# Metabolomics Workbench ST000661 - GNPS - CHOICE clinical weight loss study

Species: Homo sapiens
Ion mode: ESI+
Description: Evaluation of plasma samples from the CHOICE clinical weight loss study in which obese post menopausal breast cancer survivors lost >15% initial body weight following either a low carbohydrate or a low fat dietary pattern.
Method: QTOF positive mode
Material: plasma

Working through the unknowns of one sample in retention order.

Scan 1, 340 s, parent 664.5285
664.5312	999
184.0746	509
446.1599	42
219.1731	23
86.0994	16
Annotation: Probably PC O-28:0, C36H74NO7P, as [M+H]+.
Peaks: 664.5312: C36H75NO7P+ (precursor); 184.0746: C5H15NO4P+

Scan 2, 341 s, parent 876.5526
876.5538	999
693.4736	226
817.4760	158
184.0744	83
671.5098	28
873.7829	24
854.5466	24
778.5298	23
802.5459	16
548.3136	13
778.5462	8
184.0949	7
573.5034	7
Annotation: Ion formula probably C50H80NNaO8P+. A better scan would help confirm this.

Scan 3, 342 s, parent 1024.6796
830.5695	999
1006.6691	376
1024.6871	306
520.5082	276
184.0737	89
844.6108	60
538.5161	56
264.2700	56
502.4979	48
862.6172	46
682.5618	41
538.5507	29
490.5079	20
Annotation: Ion formula C52H98NO18+; adduct and structure open.
